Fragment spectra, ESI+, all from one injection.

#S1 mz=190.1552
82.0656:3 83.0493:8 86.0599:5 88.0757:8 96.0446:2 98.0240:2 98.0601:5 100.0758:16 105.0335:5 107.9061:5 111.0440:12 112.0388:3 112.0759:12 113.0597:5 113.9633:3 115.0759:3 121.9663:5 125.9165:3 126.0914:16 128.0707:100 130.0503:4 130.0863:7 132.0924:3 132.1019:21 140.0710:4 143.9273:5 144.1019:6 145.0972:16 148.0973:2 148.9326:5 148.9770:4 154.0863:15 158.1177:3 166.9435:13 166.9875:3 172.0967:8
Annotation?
Precursor loses C2H7N to 145.0972. Small ions: 145.0972 C6H13N2O2+, 144.1019 C7H14NO2+, 132.1019 C6H14NO2+, 130.0863 C6H12NO2+, 100.0758 C5H10NO+, 88.0757 C4H10NO+. No formula scored well. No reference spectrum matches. Eluted at 0.9 min.

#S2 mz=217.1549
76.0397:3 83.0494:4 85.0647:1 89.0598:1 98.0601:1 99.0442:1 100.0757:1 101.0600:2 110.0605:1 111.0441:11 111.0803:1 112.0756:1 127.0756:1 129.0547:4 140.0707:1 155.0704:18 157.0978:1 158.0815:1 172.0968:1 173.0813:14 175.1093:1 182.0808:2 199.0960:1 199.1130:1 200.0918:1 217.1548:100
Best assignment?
Small ions: 172.0968 C8H14NO3+, 158.0815 C7H12NO3+, 129.0547 C6H9O3+, 112.0756 C6H10NO+, 101.0600 C5H9O2+, 89.0598 C4H9O2+, 83.0494 C5H7O+, 76.0397 C2H6NO2+. No formula scored well. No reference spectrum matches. Eluted at 1.0 min.

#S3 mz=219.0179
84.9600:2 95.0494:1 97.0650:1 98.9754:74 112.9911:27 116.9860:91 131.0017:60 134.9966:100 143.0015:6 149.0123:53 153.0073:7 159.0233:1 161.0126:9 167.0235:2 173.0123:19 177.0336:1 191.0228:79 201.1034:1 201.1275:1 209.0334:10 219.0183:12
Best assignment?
Likely calcium adduct ion: CaC6H11O6+. (p = 0.94). Eluted at 1.0 min.

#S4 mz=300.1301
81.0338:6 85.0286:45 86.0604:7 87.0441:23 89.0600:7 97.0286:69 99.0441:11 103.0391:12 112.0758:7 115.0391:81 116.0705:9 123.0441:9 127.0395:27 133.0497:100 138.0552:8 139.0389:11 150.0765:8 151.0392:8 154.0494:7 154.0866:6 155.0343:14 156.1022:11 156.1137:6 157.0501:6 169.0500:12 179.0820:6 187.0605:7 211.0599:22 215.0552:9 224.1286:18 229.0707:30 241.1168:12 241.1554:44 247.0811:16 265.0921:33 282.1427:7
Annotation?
Likely formula C10H18O9 ([M+NH4]+, ion C10H22NO9+). (p = 0.89). Eluted at 0.7 min.
Peaks:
  81.0338 C5H5O+
  85.0286 C4H5O2+
  87.0441 C4H7O2+
  89.0600 C4H9O2+
  97.0286 C5H5O2+
  99.0441 C5H7O2+
  103.0391 C4H7O3+
  115.0391 C5H7O3+
  123.0441 C7H7O2+
  127.0395 C6H7O3+
  133.0497 C5H9O4+
  139.0389 C7H7O3+
  150.0765 C5H12NO4+
  151.0392 C8H7O3+
  154.0494 C7H8NO3+
  154.0866 C8H12NO2+
  155.0343 C7H7O4+
  156.1022 C8H14NO2+
  157.0501 C7H9O4+
  169.0500 C8H9O4+
  187.0605 C8H11O5+
  211.0599 C10H11O5+ (H11NO4 lost)
  215.0552 C9H11O6+ (CH11NO3 lost)
  229.0707 C10H13O6+ (H9NO3 lost)
  247.0811 C10H15O7+ (2 H2O + NH3 lost)
  265.0921 C10H17O8+ (H2O + NH3 lost)

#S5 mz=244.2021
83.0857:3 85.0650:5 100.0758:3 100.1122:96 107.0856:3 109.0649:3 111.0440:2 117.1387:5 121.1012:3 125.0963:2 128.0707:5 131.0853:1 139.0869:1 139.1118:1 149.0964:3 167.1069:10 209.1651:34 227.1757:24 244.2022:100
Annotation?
[M+H]+ of C12H25N3O2; best candidate, uncertain: N'-(6-aminohexyl)hexanediamide, NCCCCCCNC(=O)CCCCC(N)=O. (p = 0.51). Eluted at 1.0 min.
Candidates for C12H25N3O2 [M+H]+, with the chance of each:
  N'-(6-aminohexyl)hexanediamide, NCCCCCCNC(=O)CCCCC(N)=O (51%)
  something else (49%)
Peaks:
  85.0650 C5H9O+
  100.1122 C6H14N+
  117.1387 C6H17N2+
  128.0707 C6H10NO2+
  209.1651 C12H21N2O+ (H2O + NH3 lost)
  227.1757 C12H23N2O2+ (NH3 lost)
  244.2022 C12H26N3O2+ (precursor)

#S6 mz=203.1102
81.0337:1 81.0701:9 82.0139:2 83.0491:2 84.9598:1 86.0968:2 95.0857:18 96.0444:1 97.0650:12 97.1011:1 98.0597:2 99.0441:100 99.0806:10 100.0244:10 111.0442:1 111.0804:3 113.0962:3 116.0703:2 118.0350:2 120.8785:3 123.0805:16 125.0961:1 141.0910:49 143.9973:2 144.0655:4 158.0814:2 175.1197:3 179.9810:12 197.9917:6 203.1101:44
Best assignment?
Best ion formula, uncertain: C10H19O2S+. (p = 0.82). Eluted at 0.7 min.
Peaks:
  81.0701 C6H9+
  95.0857 C7H11+
  97.0650 C6H9O+
  99.0441 C5H7O2+
  99.0806 C6H11O+
  123.0805 C8H11O+ (C2H8OS lost)
  141.0910 C8H13O2+ (C2H6S lost)
  203.1101 C10H19O2S+ (precursor)

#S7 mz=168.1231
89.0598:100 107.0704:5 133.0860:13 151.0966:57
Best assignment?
Likely Triethylene glycol, OCCOCCOCCO (C6H14O4, [M+NH4]+). Class: Organooxygen compounds. (p = 0.81). Eluted at 1.1 min.
Candidates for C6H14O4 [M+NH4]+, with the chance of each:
  Triethylene glycol, OCCOCCOCCO (81%)
  something else (19%)
Peaks:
  89.0598 C4H9O2+ (C2H9NO2 lost)
  107.0704 C4H11O3+ (C2H7NO lost)
  133.0860 C6H13O3+ (H2O + NH3 lost)
  151.0966 C6H15O4+ (NH3 lost)

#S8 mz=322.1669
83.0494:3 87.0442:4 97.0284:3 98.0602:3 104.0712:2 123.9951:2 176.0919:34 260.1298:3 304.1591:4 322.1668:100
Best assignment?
Small ions: 98.0602 C5H8NO+, 97.0284 C5H5O2+, 87.0442 C4H7O2+, 83.0494 C5H7O+. No formula scored well. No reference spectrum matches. Eluted at 1.0 min.

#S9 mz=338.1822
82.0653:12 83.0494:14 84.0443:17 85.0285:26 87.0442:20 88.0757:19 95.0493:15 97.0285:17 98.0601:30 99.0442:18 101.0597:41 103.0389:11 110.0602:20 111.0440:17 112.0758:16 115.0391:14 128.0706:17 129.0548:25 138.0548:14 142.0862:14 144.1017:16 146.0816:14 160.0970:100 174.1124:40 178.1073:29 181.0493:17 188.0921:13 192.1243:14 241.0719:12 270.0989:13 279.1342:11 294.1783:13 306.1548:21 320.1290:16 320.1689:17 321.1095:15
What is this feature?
Likely formula C14H27NO8 ([M+H]+, ion C14H28NO8+). (p = 0.83). Eluted at 0.7 min.
Peaks:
  82.0653 C5H8N+
  83.0494 C5H7O+
  84.0443 C4H6NO+
  85.0285 C4H5O2+
  87.0442 C4H7O2+
  88.0757 C4H10NO+
  95.0493 C6H7O+
  97.0285 C5H5O2+
  98.0601 C5H8NO+
  99.0442 C5H7O2+
  101.0597 C5H9O2+
  103.0389 C4H7O3+
  110.0602 C6H8NO+
  111.0440 C6H7O2+
  112.0758 C6H10NO+
  115.0391 C5H7O3+
  128.0706 C6H10NO2+
  129.0548 C6H9O3+
  138.0548 C7H8NO2+
  142.0862 C7H12NO2+
  144.1017 C7H14NO2+
  146.0816 C6H12NO3+
  160.0970 C7H14NO3+
  174.1124 C8H16NO3+
  178.1073 C7H16NO4+
  181.0493 C9H9O4+
  188.0921 C8H14NO4+
  306.1548 C13H24NO7+ (CH4O lost)

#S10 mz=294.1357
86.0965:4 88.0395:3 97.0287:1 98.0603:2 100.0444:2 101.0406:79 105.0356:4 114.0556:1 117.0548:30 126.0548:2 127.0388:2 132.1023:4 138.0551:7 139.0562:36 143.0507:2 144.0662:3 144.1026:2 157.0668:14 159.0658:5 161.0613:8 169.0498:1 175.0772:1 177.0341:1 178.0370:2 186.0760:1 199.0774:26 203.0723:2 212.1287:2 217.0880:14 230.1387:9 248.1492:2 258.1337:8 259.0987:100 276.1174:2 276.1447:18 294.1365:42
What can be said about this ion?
Precursor loses H2O + NH3 to 259.0987. Small ions: 138.0551 C7H8NO2+, 117.0548 C5H9O3+. No formula scored well. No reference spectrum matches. Eluted at 1.0 min.

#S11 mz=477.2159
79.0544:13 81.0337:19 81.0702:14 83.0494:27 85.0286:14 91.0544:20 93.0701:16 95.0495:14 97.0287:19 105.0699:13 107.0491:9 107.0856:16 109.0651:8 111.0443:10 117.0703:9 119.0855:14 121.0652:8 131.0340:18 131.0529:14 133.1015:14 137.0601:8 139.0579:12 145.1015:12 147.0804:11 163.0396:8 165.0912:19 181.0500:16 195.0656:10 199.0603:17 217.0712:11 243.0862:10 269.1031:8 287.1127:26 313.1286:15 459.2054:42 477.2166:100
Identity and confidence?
Precursor loses H2O to 459.2054. Small ions: 165.0912 C10H13O2+, 145.1015 C11H13+, 137.0601 C8H9O2+, 133.1015 C10H13+, 131.0340 C5H7O4+, 121.0652 C8H9O+, 119.0855 C9H11+, 117.0703 C9H9+, 111.0443 C6H7O2+, 109.0651 C7H9O+, 107.0856 C8H11+, 107.0491 C7H7O+, 105.0699 C8H9+, 97.0287 C5H5O2+, 95.0495 C6H7O+, 93.0701 C7H9+, 91.0544 C7H7+, 85.0286 C4H5O2+, 83.0494 C5H7O+, 81.0702 C6H9+, 81.0337 C5H5O+, 79.0544 C6H7+. Often a marker: 91.0544 (benzyl or tropylium); isomers are possible. Tentative formulas, best first: C22H37O9S+ (score 0.22, explains 100%). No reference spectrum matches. Eluted at 0.9 min.

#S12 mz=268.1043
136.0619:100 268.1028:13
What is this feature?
Likely Adenosine, Nc1ncnc2c1ncn2C1OC(CO)C(O)C1O (C10H13N5O4, [M+H]+). A better scan would help confirm this. (p = 0.70). Eluted at 0.9 min.
Candidates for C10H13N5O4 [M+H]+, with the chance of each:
  Adenosine, Nc1ncnc2c1ncn2C1OC(CO)C(O)C1O (70%)
  something else (30%)
Peaks:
  136.0619 C5H6N5+ protonated adenine
  268.1028 C10H14N5O4+ (precursor)

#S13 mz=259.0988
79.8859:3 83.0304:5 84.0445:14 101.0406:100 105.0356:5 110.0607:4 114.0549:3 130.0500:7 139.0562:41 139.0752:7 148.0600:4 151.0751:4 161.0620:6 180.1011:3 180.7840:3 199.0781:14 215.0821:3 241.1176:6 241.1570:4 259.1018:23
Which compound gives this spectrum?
Precursor loses C2H4O2 to 199.0781. No formula scored well. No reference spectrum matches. Eluted at 1.0 min.

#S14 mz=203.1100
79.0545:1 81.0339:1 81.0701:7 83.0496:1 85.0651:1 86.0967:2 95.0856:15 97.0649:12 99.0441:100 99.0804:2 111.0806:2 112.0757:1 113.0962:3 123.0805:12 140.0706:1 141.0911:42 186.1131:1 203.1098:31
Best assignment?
Best ion formula, uncertain: C10H19O2S+. (p = 0.82). Eluted at 1.1 min.
Peaks:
  81.0701 C6H9+
  95.0856 C7H11+
  97.0649 C6H9O+
  99.0441 C5H7O2+
  123.0805 C8H11O+ (C2H8OS lost)
  141.0911 C8H13O2+ (C2H6S lost)
  203.1098 C10H19O2S+ (precursor)

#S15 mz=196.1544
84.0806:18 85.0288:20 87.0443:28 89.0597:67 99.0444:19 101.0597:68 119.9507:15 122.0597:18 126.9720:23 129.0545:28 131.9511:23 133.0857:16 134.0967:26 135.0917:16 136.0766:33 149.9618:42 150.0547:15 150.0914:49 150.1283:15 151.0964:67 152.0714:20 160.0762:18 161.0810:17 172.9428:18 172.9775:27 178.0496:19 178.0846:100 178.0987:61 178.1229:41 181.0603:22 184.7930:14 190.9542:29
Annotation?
Best ion formula, uncertain: C8H22NO4+. A better scan would help confirm this. Eluted at 1.0 min.

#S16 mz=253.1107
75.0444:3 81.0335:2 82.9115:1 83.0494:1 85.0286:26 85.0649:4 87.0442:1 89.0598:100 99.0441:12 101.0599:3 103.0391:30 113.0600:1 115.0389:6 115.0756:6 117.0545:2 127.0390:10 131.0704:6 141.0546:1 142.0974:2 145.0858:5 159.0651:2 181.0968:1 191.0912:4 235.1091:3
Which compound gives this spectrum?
Small ions: 131.0704 C6H11O3+, 115.0756 C6H11O2+, 103.0391 C4H7O3+, 89.0598 C4H9O2+. Often a marker: 89.0598 (polyethylene glycol unit); isomers are possible. Tentative formulas, best first: C10H21O5S+ (score 0.49, explains 94%). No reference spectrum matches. Eluted at 0.9 min.

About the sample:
Source given for the study: environmental samples
Instrument: Q Exactive
Sample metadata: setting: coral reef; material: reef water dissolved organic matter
Dataset: Moorea2021 Diel PearlJam Recharge
Repository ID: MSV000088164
